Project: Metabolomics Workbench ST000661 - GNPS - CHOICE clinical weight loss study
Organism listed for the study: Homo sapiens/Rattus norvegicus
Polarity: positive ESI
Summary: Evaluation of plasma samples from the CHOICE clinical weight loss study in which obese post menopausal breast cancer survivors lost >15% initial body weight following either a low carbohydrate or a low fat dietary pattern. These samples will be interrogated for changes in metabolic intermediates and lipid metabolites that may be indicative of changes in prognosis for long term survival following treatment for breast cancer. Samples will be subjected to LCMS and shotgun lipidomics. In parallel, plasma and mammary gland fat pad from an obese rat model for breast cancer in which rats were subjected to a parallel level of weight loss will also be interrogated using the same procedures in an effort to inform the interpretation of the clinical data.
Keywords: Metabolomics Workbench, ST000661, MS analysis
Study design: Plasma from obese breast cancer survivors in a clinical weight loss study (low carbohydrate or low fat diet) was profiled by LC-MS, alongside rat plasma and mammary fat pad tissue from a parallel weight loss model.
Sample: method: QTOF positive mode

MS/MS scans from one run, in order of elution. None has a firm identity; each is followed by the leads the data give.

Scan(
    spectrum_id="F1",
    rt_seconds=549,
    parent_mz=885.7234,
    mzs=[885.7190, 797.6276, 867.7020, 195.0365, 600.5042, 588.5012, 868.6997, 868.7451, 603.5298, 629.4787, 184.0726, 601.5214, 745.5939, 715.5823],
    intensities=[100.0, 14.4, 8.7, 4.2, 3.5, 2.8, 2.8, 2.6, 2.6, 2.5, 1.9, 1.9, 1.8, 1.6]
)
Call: Best ion formula, uncertain: C55H97O8+. Another ion of the same compound would help confirm this.

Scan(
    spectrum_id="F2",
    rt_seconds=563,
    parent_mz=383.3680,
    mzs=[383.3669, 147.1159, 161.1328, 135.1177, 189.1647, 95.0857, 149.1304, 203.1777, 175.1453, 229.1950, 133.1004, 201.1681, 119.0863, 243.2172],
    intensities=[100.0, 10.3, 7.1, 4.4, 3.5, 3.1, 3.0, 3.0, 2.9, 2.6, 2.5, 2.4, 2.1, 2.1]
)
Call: By mass alone: 161.1328 C12H17+, 135.1177 C10H15+, 119.0863 C9H11+, 95.0857 C7H11+.

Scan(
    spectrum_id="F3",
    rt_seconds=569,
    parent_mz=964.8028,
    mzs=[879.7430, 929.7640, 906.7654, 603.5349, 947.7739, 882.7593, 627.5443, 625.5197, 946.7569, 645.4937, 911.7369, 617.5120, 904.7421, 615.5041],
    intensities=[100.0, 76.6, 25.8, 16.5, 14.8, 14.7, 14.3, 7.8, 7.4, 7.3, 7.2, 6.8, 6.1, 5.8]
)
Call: Precursor loses NH3 to 947.7739, H2O + NH3 to 929.7640.
